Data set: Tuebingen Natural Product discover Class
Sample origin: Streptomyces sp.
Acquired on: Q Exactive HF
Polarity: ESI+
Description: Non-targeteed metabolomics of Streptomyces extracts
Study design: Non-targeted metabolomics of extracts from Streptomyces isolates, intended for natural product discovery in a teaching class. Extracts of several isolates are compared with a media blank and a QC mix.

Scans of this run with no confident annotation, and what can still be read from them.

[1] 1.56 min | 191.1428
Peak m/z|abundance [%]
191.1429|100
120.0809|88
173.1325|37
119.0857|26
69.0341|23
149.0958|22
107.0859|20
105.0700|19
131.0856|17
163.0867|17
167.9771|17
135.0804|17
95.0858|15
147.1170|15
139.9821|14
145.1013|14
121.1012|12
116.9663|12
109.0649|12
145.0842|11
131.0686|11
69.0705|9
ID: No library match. No confident formula. Neutral losses: H2O to 173.1325, C3H6 to 149.0958, C2H6O to 145.1013, C4H8 to 135.0804. By mass alone: 173.1325 C13H17+, 149.0958 C10H13O+, 147.1170 C11H15+, 145.1013 C11H13+, 135.0804 C9H11O+, 131.0856 C10H11+, 121.1012 C9H13+, 120.0809 C8H10N+, 119.0857 C9H11+, 109.0649 C7H9O+, 107.0859 C8H11+, 105.0700 C8H9+, 95.0858 C7H11+.

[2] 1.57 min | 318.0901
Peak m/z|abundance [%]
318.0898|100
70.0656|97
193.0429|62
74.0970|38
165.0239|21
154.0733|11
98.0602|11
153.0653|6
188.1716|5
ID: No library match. No confident formula. By mass alone: 98.0602 C5H8NO+, 70.0656 C4H8N+.

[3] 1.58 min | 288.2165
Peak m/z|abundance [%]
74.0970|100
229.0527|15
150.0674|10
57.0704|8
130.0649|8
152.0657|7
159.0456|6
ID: Tentative composition C15H30NO4+.
Peak formulas, by exact mass: m/z 150.0674 C9H10O2+•; m/z 130.0649 C9H8N+; m/z 74.0970 C4H12N+; m/z 57.0704 C4H9+

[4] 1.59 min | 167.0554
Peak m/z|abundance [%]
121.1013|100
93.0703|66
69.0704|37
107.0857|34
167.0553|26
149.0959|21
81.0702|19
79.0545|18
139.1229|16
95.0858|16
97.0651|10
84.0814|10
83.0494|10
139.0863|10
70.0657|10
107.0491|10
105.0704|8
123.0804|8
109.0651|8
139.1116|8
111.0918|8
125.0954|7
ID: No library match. No confident formula. By mass alone: 97.0651 C6H9O+.

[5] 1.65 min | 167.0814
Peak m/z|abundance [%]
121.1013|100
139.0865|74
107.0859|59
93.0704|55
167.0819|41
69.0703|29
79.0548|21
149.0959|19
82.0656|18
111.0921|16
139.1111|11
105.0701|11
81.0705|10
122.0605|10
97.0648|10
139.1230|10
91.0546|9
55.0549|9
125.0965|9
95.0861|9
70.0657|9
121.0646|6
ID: The ion is C8H11N2O2+.
Peak formulas, by exact mass: m/z 167.0819 precursor; m/z 139.0865 C7H11N2O+ (CO lost); m/z 122.0605 C7H8NO+ (CH3NO lost); m/z 111.0921 C6H11N2+ (C2O2 lost); m/z 97.0648 C6H9O+ (C2H2N2O lost); m/z 95.0861 C7H11+ (CN2O2 lost); m/z 93.0704 C7H9+ (CH2N2O2 lost); m/z 91.0546 C7H7+ (CH4N2O2 lost); m/z 82.0656 C5H8N+ (C3H3NO2 lost); m/z 81.0705 C6H9+ (C2H2N2O2 lost); m/z 79.0548 C6H7+ (C2H4N2O2 lost); m/z 70.0657 C4H8N+ (C4H3NO2 lost); m/z 69.0703 C5H9+ (C3H2N2O2 lost); m/z 55.0549 C4H7+

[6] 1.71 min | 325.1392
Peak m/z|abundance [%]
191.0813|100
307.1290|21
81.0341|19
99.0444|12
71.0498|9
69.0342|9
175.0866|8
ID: Likely Quinoxalinedione + 2Methyl +, Cc1cc2[nH]c(=O)c(=O)n(CC(O)C(O)C(O)CO)c2cc1C (C15H20N2O6, [M+H]+). Likely class: Diazanaphthalenes.
Ranked candidates for C15H20N2O6 [M+H]+: 84% Quinoxalinedione + 2Methyl +, Cc1cc2[nH]c(=O)c(=O)n(CC(O)C(O)C(O)CO)c2cc1C; 16% other
Peak formulas, by exact mass: m/z 307.1290 C15H19N2O5+ (H2O lost); m/z 191.0813 C10H11N2O2+ (piece *n1c(=O)c(=O)[nH]c2cc(C)c(C)cc21); m/z 175.0866 C10H11N2O+; m/z 99.0444 C5H7O2+; m/z 81.0341 C5H5O+; m/z 71.0498 C4H7O+; m/z 69.0342 C4H5O+

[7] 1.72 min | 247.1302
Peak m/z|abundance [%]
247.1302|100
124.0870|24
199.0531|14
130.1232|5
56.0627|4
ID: Likely formula C13H20O3 ([M+Na]+, ion C13H20NaO3+). This ion alone may not settle the call.

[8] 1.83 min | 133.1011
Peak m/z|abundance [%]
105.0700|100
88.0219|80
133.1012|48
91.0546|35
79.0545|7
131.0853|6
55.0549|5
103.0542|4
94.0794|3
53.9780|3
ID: Likely formula C10H14O ([M+H-H2O]+, ion C10H13+). A better scan would help confirm this.
Peak formulas, by exact mass: m/z 133.1012 precursor; m/z 105.0700 C8H9+ (C2H4 lost); m/z 91.0546 C7H7+ (C3H6 lost); m/z 79.0545 C6H7+ (C4H6 lost); m/z 55.0549 C4H7+ (C6H6 lost)

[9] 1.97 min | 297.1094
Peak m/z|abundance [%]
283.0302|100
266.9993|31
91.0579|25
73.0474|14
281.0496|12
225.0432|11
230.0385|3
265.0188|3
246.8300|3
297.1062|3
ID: Likely siloxane background ion.

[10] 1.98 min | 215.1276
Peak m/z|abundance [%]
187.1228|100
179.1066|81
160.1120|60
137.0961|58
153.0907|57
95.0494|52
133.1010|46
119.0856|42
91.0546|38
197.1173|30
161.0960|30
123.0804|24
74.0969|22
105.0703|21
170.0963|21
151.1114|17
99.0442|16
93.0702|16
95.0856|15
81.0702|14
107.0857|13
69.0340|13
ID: Likely formula C11H18O4 ([M+H]+, ion C11H19O4+).
Peak formulas, by exact mass: m/z 197.1173 C11H17O3+ (H2O lost); m/z 179.1066 C11H15O2+ (2 H2O lost); m/z 161.0960 C11H13O+ (3 H2O lost); m/z 153.0907 C9H13O2+ (C2H6O2 lost); m/z 151.1114 C10H15O+ (CH2O2 + H2O lost); m/z 137.0961 C9H13O+ (C2H6O3 lost); m/z 133.1010 C10H13+ (CH6O4 lost); m/z 123.0804 C8H11O+ (C3H8O3 lost); m/z 119.0856 C9H11+ (C2H8O4 lost); m/z 107.0857 C8H11+; m/z 105.0703 C8H9+; m/z 99.0442 C5H7O2+; m/z 95.0856 C7H11+; m/z 95.0494 C6H7O+; m/z 93.0702 C7H9+; m/z 91.0546 C7H7+; m/z 81.0702 C6H9+; m/z 69.0340 C4H5O+

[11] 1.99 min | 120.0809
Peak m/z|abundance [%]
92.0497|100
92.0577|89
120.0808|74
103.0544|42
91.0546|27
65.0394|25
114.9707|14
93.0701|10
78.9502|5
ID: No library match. No confident formula. Neutral losses: NH3 to 103.0544, C2H4 to 92.0497. By mass alone: 103.0544 C8H7+, 93.0701 C7H9+, 92.0497 C6H6N+, 91.0546 C7H7+.

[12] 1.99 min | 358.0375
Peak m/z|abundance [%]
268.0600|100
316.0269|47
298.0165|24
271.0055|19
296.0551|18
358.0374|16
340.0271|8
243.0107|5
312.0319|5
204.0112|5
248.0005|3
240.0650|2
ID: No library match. Tentative formulas, best first: C17H12NO6S+ 0.66. If right, neutral C17H11NO6S, [M+H]+. Assuming C17H12NO6S+: fragment formulas: 340.0271 C17H10NO5S+, 316.0269 C15H10NO5S+, 312.0319 C16H10NO4S+, 298.0165 C15H8NO4S+, 296.0551 C16H10NO5+, 268.0600 C15H10NO4+, 243.0107 C13H7O3S+, 204.0112 C10H6NO2S+. Neutral losses: C2H2O to 316.0269, C2H4O2 to 298.0165.

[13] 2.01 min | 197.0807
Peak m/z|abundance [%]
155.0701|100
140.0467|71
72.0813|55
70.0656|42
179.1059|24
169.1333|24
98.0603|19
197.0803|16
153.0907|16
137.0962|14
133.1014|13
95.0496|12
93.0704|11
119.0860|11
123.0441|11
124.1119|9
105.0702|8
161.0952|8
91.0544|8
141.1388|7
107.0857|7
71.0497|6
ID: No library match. No confident formula. Neutral losses: C2H2O to 155.0701, CO2 to 153.0907. By mass alone: 155.0701 C8H11O3+, 137.0962 C9H13O+, 123.0441 C7H7O2+, 119.0860 C9H11+, 107.0857 C8H11+, 105.0702 C8H9+, 95.0496 C6H7O+, 93.0704 C7H9+, 91.0544 C7H7+.

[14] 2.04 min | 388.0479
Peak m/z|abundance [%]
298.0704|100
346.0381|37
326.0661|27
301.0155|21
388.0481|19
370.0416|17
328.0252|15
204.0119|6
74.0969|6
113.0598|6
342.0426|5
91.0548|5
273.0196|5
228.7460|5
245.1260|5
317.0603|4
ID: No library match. Tentative formulas, best first: C10H18N3O9S2+ 0.42. Neutral losses: C2H2O to 346.0381. By mass alone: 113.0598 C6H9O2+, 74.0969 C4H12N+.

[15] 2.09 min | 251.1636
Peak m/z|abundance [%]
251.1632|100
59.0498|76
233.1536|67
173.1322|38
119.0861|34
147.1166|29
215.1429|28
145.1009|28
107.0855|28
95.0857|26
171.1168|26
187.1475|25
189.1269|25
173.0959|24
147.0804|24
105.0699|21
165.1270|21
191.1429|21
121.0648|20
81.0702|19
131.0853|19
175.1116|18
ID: Likely formula C15H22O3 ([M+H]+, ion C15H23O3+).
Peak formulas, by exact mass: m/z 251.1632 precursor; m/z 233.1536 C15H21O2+ (H2O lost); m/z 215.1429 C15H19O+ (2 H2O lost); m/z 191.1429 C13H19O+ (C2H4O2 lost); m/z 189.1269 C13H17O+ (C2H6O2 lost); m/z 187.1475 C14H19+ (CH2O2 + H2O lost); m/z 175.1116 C12H15O+ (C3H8O2 lost); m/z 173.1322 C13H17+ (C2H6O3 lost); m/z 173.0959 C12H13O+ (C3H10O2 lost); m/z 171.1168 C13H15+ (C2H8O3 lost); m/z 165.1270 C11H17O+ (C4H6O2 lost); m/z 147.1166 C11H15+; m/z 147.0804 C10H11O+; m/z 145.1009 C11H13+; m/z 131.0853 C10H11+; m/z 121.0648 C8H9O+; m/z 119.0861 C9H11+; m/z 107.0855 C8H11+; m/z 105.0699 C8H9+; m/z 95.0857 C7H11+; m/z 81.0702 C6H9+; m/z 59.0498 C3H7O+
